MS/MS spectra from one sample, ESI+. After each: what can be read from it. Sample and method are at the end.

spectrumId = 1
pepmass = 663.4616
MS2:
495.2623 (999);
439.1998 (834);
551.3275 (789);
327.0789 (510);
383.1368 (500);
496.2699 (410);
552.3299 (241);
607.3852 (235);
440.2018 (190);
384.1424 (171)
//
Likely Tris(2,4-di-tert-butylphenyl)phosphate, CC(C)(C)c1ccc(OP(=O)(Oc2ccc(C(C)(C)C)cc2C(C)(C)C)Oc2ccc(C(C)(C)C)cc2C(C)(C)C)c(C(C)(C)C)c1 (C42H63O4P, [M+H]+). This scan alone may not settle the call. (p = 0.77). Retention time: 482 s.
Peaks: 383.1368 C22H24O4P+; 439.1998 C26H32O4P+; 495.2623 C30H40O4P+; 551.3275 C34H48O4P+; 607.3852 C38H56O4P+ (loss of C4H8)
Chance of each structure for C42H63O4P [M+H]+: Tris(2,4-di-tert-butylphenyl)phosphate, CC(C)(C)c1ccc(OP(=O)(Oc2ccc(C(C)(C)C)cc2C(C)(C)C)Oc2ccc(C(C)(C)C)cc2C(C)(C)C)c(C(C)(C)C)c1 0.77; tris(3,5-ditert-butylphenyl) phosphate, CC(C)(C)c1cc(OP(=O)(Oc2cc(C(C)(C)C)cc(C(C)(C)C)c2)Oc2cc(C(C)(C)C)cc(C(C)(C)C)c2)cc(C(C)(C)C)c1 0.03; something else 0.20

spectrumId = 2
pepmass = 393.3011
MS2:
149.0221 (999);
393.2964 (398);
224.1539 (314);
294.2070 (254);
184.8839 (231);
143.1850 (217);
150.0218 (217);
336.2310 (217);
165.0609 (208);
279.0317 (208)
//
Best ion formula, uncertain: C22H42NaO4+. This scan alone may not settle the call. Much of the strong signal is not assigned to this ion. Retention time: 479 s.

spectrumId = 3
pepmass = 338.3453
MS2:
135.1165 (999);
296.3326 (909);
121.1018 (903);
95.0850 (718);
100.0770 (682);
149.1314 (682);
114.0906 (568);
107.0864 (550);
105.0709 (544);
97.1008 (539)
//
Best ion formula, uncertain: C22H44NO+. This scan alone may not settle the call. (p = 0.76). Retention time: 491 s.
Peaks: 95.0850 C7H11+; 97.1008 C7H13+; 100.0770 C5H10NO+; 105.0709 C8H9+; 107.0864 C8H11+; 114.0906 C6H12NO+; 121.1018 C9H13+; 135.1165 C10H15+; 149.1314 C11H17+; 296.3326 C20H42N+ (loss of C2H2O)

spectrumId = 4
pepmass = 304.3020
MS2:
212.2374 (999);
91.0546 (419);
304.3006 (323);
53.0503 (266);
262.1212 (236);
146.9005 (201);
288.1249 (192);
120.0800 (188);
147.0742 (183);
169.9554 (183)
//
[M]+ of C21H38N; a weak lead is Benzododecinium, CCCCCCCCCCCC[N+](C)(C)Cc1ccccc1 or something close to it. Much of the strong signal is not assigned to this ion. Retention time: 521 s.

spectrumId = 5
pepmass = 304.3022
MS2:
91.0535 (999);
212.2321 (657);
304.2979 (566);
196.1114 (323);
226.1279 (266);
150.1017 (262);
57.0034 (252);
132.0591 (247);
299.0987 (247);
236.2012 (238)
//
Best ion formula, uncertain: C21H38N+. This scan alone may not settle the call. Much of the strong signal is not assigned to this ion. Retention time: 500 s.

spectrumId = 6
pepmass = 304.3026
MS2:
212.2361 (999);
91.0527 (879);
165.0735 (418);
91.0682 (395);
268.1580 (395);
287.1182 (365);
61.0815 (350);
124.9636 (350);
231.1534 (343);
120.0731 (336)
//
Ion formula C21H38N+; adduct and structure open. This scan alone may not settle the call. Much of the strong signal is not assigned to this ion. Retention time: 485 s.

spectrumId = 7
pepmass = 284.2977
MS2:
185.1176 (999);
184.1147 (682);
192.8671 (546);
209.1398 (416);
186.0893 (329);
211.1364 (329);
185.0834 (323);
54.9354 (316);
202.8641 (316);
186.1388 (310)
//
Best ion formula, uncertain: C18H38NO+. This scan alone may not settle the call. Much of the strong signal is not assigned to this ion. Retention time: 489 s.

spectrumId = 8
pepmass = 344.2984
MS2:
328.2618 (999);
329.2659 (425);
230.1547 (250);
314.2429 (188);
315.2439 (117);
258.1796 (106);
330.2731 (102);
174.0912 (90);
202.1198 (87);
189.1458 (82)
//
Best ion formula, uncertain: C23H38NO+. This scan alone may not settle the call. (p = 0.73). Retention time: 507 s.
Peaks: 174.0912 C11H12NO+; 202.1198 C13H16NO+; 230.1547 C15H20NO+; 328.2618 C22H34NO+ (loss of CH4)

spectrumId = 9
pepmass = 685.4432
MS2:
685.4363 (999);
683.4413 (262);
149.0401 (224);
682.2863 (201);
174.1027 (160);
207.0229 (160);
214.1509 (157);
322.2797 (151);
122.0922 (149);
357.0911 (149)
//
Best ion formula, uncertain: C42H63NaO4P+. This ion alone may not settle the call. Retention time: 533 s.

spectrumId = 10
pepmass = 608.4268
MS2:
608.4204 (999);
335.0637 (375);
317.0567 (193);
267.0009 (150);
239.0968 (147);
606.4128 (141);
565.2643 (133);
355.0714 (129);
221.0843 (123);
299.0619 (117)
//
Likely siloxane background ion. This scan alone may not settle the call. (p = 0.93). Retention time: 526 s.

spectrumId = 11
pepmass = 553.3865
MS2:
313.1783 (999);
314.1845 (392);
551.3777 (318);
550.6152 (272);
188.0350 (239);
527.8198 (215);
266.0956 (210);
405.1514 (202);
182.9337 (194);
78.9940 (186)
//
Best ion formula, uncertain: C30H58NaO5S+. This scan alone may not settle the call. Much of the strong signal is not assigned to this ion. Retention time: 552 s.

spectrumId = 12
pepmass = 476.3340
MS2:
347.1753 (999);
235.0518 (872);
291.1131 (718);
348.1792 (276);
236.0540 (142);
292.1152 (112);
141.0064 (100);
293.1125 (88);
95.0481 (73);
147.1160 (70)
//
Likely formula C28H43O3P ([M+NH4]+, ion C28H47NO3P+). (p = 0.84). Retention time: 484 s.
Peaks: 147.1160 C11H15+; 291.1131 C16H20O3P+; 347.1753 C20H28O3P+
Chance of each structure for C28H43O3P [M+NH4]+: bis(2,4-ditert-butylphenyl) hydrogen phosphite, CC(C)(C)c1ccc(OP(O)Oc2ccc(C(C)(C)C)cc2C(C)(C)C)c(C(C)(C)C)c1 0.41; something else 0.59

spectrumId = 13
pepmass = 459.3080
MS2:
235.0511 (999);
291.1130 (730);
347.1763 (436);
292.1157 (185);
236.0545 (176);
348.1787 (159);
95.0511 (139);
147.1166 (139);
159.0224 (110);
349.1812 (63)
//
Best ion formula, uncertain: C28H44O3P+. Likely class: Benzene and substituted derivatives. (p = 0.66). Retention time: 486 s.
Peaks: 147.1166 C11H15+; 291.1130 C16H20O3P+; 347.1763 C20H28O3P+
Chance of each structure for C28H43O3P [M+H]+: bis(2,4-ditert-butylphenyl) hydrogen phosphite, CC(C)(C)c1ccc(OP(O)Oc2ccc(C(C)(C)C)cc2C(C)(C)C)c(C(C)(C)C)c1 0.30; bis(2,6-ditert-butylphenyl) hydrogen phosphite, CC(C)(C)c1cccc(C(C)(C)C)c1OP(O)Oc1c(C(C)(C)C)cccc1C(C)(C)C 0.06; bis(3,4-ditert-butylphenyl) hydrogen phosphite, CC(C)(C)c1ccc(OP(O)Oc2ccc(C(C)(C)C)c(C(C)(C)C)c2)cc1C(C)(C)C 0.04; bis(4-tert-butylphenyl) 2-ethylhexyl phosphite, CCCCC(CC)COP(Oc1ccc(C(C)(C)C)cc1)Oc1ccc(C(C)(C)C)cc1 0.03; something else 0.57

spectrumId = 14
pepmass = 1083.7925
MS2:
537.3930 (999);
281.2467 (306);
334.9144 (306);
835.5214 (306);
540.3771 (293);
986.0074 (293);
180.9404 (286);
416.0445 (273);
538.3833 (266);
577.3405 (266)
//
Best ion formula, uncertain: C60H116NaO10S2+. This ion alone may not settle the call. Much of the strong signal is not assigned to this ion. Retention time: 557 s.

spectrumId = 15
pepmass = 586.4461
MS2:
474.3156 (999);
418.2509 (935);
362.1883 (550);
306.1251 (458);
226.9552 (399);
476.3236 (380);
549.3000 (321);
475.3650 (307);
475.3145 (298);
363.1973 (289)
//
Best ion formula, uncertain: C36H61NO3P+. This scan alone may not settle the call. (p = 0.72). Retention time: 523 s.
Peaks: 362.1883 C20H29NO3P+; 418.2509 C24H37NO3P+; 474.3156 C28H45NO3P+; 476.3236 C28H47NO3P+

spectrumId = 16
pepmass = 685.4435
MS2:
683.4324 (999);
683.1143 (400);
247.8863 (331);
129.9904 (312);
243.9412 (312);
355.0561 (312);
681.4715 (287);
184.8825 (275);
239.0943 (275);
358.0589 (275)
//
Best ion formula, uncertain: C42H63NaO4P+. This ion alone may not settle the call. Much of the strong signal is not assigned to this ion. Retention time: 513 s.

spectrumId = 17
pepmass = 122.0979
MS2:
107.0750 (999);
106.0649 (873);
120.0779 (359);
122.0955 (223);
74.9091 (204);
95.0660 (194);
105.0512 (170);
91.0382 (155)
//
Best ion formula, uncertain: C8H12N+. This scan alone may not settle the call. Much of the strong signal is not assigned to this ion. Retention time: 523 s.

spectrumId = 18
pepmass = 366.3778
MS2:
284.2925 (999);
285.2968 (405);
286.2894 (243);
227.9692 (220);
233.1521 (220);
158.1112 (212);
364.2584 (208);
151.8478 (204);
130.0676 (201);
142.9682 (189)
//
Best ion formula, uncertain: C24H48NO+. This scan alone may not settle the call. Much of the strong signal is not assigned to this ion. Retention time: 517 s.

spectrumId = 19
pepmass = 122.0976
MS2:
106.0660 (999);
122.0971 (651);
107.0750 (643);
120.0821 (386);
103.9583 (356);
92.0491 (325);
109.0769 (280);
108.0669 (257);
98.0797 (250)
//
Best ion formula, uncertain: C8H12N+. This scan alone may not settle the call. Retention time: 520 s.

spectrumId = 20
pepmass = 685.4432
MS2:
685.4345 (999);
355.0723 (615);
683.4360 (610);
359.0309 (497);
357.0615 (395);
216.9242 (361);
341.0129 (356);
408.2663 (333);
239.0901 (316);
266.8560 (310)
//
Best ion formula, uncertain: C42H63NaO4P+. This ion alone may not settle the call. Retention time: 521 s.

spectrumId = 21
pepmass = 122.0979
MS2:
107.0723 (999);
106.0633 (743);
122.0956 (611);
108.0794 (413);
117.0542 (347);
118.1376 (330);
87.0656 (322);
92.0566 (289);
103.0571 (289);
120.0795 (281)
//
Tentatively N,N-Dimethylaniline, CN(C)c1ccccc1 (C8H11N, [M+H]+). Likely class: Pyridines and derivatives. (p = 0.56). Retention time: 540 s.
Peaks: 106.0633 C7H8N+ (loss of CH4); 108.0794 C7H10N+ (loss of CH2); 122.0956 C8H12N+ precursor
Chance of each structure for C8H11N [M+H]+: N,N-Dimethylaniline, CN(C)c1ccccc1 0.56; 2,4,6-Trimethylpyridine, Cc1cc(C)nc(C)c1 0.05; something else 0.39

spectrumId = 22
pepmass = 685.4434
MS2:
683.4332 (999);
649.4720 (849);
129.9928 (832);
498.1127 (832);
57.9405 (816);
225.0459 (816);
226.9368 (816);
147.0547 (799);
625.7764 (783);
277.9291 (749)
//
Best ion formula, uncertain: C42H63NaO4P+. This ion alone may not settle the call. Retention time: 494 s.

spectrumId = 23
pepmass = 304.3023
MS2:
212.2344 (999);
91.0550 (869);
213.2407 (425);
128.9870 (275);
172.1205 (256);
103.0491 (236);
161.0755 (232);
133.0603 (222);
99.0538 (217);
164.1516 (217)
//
[M]+ of C21H38N; a weak lead is Benzododecinium, CCCCCCCCCCCC[N+](C)(C)Cc1ccccc1 or something close to it. Much of the strong signal is not assigned to this ion. Retention time: 518 s.

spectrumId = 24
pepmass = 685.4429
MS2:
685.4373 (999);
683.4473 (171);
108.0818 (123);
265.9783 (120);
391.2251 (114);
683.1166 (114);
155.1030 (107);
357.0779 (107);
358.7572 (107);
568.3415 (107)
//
Best ion formula, uncertain: C42H63NaO4P+. This ion alone may not settle the call. Retention time: 490 s.

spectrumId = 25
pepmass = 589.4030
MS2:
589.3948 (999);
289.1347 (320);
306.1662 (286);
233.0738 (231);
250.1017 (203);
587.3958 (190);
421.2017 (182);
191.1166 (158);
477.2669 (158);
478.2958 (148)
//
Best ion formula, uncertain: C33H57N4OS2+. This scan alone may not settle the call. (p = 0.64). Retention time: 536 s.
Peaks: 191.1166 C11H15N2O+; 233.0738 C12H13N2OS+; 477.2669 C25H41N4OS2+; 478.2958 C26H44N3OS2+; 589.3948 C33H57N4OS2+ precursor
Chance of each structure for C33H56N4OS2 [M+H]+: CCCCCCCCSc1nc(Nc2cc(C(C)(C)C)c(O)c(C(C)(C)C)c2)nc(SCCCCCCCC)n1 0.26; something else 0.74

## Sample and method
Mass spectrometer: maXis
Sample metadata: run type: standard; dose: 10 µM; extract: methanol
Data set: NIH Pharmacologically Active Library
